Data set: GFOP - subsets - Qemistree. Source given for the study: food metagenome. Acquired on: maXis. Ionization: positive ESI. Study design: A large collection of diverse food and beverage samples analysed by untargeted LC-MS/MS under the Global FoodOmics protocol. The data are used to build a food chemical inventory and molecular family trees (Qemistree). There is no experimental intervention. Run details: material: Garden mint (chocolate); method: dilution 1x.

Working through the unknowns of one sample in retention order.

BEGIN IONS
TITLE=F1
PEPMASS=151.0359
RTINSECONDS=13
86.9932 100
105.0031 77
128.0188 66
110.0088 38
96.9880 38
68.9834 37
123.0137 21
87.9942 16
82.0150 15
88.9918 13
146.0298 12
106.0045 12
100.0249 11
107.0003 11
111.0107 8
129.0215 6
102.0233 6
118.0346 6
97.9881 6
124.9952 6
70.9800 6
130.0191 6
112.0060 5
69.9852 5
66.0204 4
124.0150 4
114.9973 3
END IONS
Likely magnesium adduct ion: MgC5H7N2O2+.

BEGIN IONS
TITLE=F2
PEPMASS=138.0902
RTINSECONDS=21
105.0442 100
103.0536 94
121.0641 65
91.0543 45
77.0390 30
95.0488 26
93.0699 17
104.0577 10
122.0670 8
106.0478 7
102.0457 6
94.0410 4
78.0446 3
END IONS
Ion formula C8H12NO+; adduct and structure open. Class: Benzene and substituted derivatives.
Fragment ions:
121.0641: C8H9O+
103.0536: C8H7+
95.0488: C6H7O+
93.0699: C7H9+
91.0543: C7H7+
77.0390: C6H5+

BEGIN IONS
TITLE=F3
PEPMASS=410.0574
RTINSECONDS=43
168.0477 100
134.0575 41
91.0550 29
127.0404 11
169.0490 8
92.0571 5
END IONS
Likely Benzyl glucosinolate, O=S(=O)(O)ON=C(Cc1ccccc1)SC1OC(CO)C(O)C(O)C1O or a close isomer (C14H19NO9S2, [M+H]+). Class: Organooxygen compounds.
Chance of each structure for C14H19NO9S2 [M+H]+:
0.38 Benzyl glucosinolate, O=S(=O)(O)ON=C(Cc1ccccc1)SC1OC(CO)C(O)C(O)C1O
0.05 O=S(=O)(O)ON=C(Cc1ccccc1)SC1OC(O)C(O)C(O)C1CO
0.57 other
Fragment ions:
168.0477: C8H10NOS+
127.0404: C9H5N+•
91.0550: C7H7+

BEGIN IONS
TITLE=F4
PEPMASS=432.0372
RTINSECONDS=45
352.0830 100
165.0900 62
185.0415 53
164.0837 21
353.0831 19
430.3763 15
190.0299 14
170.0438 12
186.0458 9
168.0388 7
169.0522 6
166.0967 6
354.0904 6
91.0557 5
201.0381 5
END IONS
[M+Na]+ of C14H19NO9S2; a weak lead is Benzyl glucosinolate, O=S(=O)(O)ON=C(Cc1ccccc1)SC1OC(CO)C(O)C(O)C1O or something close to it. Another ion of the same compound would help confirm this.
Fragment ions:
353.0831: C14H18NaO9+
352.0830: C14H19NNaO6S+
190.0299: C8H9NNaOS+
170.0438: C7H8NO4+
169.0522: C5H13O4S+
165.0900: C10H13O2+
164.0837: C10H12O2+•

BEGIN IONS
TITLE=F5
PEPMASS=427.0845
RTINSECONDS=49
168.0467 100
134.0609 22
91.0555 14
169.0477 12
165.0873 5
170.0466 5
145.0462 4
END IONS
[M+NH4]+ of C14H19NO9S2, probably Benzyl glucosinolate, O=S(=O)(O)ON=C(Cc1ccccc1)SC1OC(CO)C(O)C(O)C1O.
Chance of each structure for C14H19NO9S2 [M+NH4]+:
0.72 Benzyl glucosinolate, O=S(=O)(O)ON=C(Cc1ccccc1)SC1OC(CO)C(O)C(O)C1O
0.05 O=S(=O)(O)ON=C(Cc1ccccc1)SC1OC(O)C(O)C(O)C1CO
0.23 other
Fragment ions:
168.0467: C8H10NOS+
165.0873: C5H13N2O4+

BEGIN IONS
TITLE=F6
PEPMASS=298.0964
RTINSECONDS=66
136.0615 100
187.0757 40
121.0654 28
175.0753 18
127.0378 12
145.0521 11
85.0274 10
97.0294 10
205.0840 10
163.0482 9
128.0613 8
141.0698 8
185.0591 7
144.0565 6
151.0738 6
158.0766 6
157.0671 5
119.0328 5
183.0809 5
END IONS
Likely 5'-methylthioadenosine, CSCC1OC(n2cnc3c(N)ncnc32)C(O)C1O or a close isomer (C11H15N5O3S, [M+H]+). Class: 5'-deoxyribonucleosides.
Chance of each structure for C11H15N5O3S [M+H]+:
0.44 5'-methylthioadenosine, CSCC1OC(n2cnc3c(N)ncnc32)C(O)C1O
0.56 other
Fragment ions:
157.0671: C8H13OS+
145.0521: C9H7NO+•
136.0615: C5H6N5+
127.0378: C6H7O3+
121.0654: C8H9O+
85.0274: C4H5O2+

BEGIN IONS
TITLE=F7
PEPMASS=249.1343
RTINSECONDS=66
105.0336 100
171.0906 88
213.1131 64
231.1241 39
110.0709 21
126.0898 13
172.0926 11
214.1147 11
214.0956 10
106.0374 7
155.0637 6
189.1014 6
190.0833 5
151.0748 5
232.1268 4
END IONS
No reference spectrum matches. Tentative formulas, best first: C12H17N4O2+ (score 0.75, explains 76%). Top candidate: [M+H]+ of C12H16N4O2. Assuming C12H17N4O2+: main product ions: 231.1241 C12H15N4O+, 214.0956 C12H12N3O+, 213.1131 C12H13N4+, 189.1014 C11H13N2O+, 171.0906 C11H11N2+, 151.0748 C9H11O2+, 110.0709 C5H8N3+, 105.0336 C7H5O+. Losses from the precursor: H2O to 231.1241, H2O + NH3 to 214.0956, 2 H2O to 213.1131.

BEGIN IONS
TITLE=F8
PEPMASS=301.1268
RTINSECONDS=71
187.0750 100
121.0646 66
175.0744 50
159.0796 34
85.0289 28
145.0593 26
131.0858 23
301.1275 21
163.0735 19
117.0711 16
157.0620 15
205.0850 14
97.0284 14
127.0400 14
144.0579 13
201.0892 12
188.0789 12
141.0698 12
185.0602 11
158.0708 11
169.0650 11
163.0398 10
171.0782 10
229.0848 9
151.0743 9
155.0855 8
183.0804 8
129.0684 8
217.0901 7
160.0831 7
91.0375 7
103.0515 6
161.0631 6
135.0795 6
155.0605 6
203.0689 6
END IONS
Likely Salidroside, OCC1OC(OCCc2ccc(O)cc2)C(O)C(O)C1O or a close isomer (C14H20O7, [M+H]+).
Chance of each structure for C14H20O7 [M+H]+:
0.32 Salidroside, OCC1OC(OCCc2ccc(O)cc2)C(O)C(O)C1O
0.05 OCC1OC(OCCc2cccc(O)c2)C(O)C(O)C1O
0.04 OCC1OCC(O)(OCCc2ccc(O)cc2)C(O)C1O
0.03 OCC1OC(O)C(OCCc2ccc(O)cc2)C(O)C1O
0.56 other
Fragment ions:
301.1275: C14H21O7+ precursor
229.0848: C14H13O3+
205.0850: C12H13O3+
203.0689: C12H11O3+
201.0892: C13H13O2+
187.0750: C12H11O2+
185.0602: C12H9O2+
183.0804: C13H11O+
175.0744: C11H11O2+
169.0650: C12H9O+
159.0796: C11H11O+
155.0855: C12H11+
151.0743: C9H11O2+
141.0698: C11H9+
135.0795: C9H11O+
131.0858: C10H11+
129.0684: C10H9+
121.0646: C8H9O+
97.0284: C5H5O2+
91.0375: C3H7O3+
85.0289: C4H5O2+

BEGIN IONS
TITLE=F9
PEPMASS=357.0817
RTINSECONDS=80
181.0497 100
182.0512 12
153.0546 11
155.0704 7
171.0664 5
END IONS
Tentative composition C15H17O10+.
Fragment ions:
181.0497: C9H9O4+
155.0704: C8H11O3+
153.0546: C8H9O3+

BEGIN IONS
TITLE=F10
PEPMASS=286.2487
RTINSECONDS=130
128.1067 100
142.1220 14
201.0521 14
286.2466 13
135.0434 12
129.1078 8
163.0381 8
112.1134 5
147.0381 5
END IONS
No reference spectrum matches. Tentative formulas, best first: C15H32N3O2+ (score 0.27, explains 56%).

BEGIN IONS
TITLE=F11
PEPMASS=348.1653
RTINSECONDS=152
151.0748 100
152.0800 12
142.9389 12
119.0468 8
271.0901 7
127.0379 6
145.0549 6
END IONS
[M+NH4]+ of C15H22O8; a weak lead is COc1cc(CCO)ccc1OC1OC(CO)C(O)C(O)C1O or something close to it.
Fragment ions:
151.0748: C9H11O2+
127.0379: C6H7O3+

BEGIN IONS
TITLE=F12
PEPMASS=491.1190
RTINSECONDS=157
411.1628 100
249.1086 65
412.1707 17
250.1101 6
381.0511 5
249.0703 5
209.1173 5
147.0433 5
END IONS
Tentative composition C18H28NaO12S+.
Fragment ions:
411.1628: C18H28NaO9+
249.1086: C12H18NaO4+
209.1173: C12H17O3+
147.0433: C9H7O2+

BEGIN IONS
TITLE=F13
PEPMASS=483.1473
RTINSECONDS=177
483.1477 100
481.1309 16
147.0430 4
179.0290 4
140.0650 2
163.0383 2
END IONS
Ion formula C20H28NaO12+; adduct and structure open. Another ion of the same compound would help confirm this.

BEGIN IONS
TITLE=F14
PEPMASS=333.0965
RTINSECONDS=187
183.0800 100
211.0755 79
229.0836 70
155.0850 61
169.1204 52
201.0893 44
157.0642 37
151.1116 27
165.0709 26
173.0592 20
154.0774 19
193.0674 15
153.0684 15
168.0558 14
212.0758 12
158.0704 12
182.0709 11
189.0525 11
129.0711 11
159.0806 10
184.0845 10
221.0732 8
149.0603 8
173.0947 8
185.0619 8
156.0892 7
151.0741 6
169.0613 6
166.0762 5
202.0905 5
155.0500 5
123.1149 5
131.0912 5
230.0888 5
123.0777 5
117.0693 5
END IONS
Ion C17H17O7+, likely [M+H]+ of C17H16O7; structure open.
Fragment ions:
229.0836: C14H13O3+
211.0755: C14H11O2+
201.0893: C13H13O2+
183.0800: C13H11O+
182.0709: C13H10O+•
173.0947: C12H13O+
173.0592: C11H9O2+
168.0558: C12H8O+•
159.0806: C11H11O+
157.0642: C11H9O+
155.0850: C12H11+
154.0774: C12H10+•
153.0684: C12H9+
151.0741: C9H11O2+
149.0603: C9H9O2+
117.0693: C9H9+

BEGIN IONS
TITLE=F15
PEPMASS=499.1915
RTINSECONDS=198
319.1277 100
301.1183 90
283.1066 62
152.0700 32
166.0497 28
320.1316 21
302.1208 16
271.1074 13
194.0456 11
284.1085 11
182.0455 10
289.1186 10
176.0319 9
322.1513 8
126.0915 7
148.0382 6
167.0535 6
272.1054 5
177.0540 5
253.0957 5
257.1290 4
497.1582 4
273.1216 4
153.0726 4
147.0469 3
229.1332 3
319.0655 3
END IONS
Ion C22H31N2O11+, likely [M+H]+ of C22H30N2O11; structure open.
Fragment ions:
319.1277: C16H19N2O5+
301.1183: C16H17N2O4+
289.1186: C15H17N2O4+
272.1054: C19H14NO+
271.1074: C15H15N2O3+
257.1290: C15H17N2O2+
253.0957: C15H13N2O2+
194.0456: C9H8NO4+
182.0455: C8H8NO4+
177.0540: C10H9O3+
166.0497: C8H8NO3+
152.0700: C8H10NO2+
148.0382: C8H6NO2+
126.0915: C7H12NO+

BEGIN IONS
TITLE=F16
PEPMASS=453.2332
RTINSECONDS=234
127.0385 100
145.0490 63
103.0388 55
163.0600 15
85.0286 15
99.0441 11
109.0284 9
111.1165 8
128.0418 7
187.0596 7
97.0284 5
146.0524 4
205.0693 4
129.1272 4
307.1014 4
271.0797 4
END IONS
Ion C20H37O11+, likely [M+H]+ of C20H36O11; structure open.
Fragment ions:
205.0693: C8H13O6+
187.0596: C8H11O5+
163.0600: C6H11O5+
145.0490: C6H9O4+
127.0385: C6H7O3+
111.1165: C8H15+
109.0284: C6H5O2+
103.0388: C4H7O3+
99.0441: C5H7O2+
97.0284: C5H5O2+
85.0286: C4H5O2+
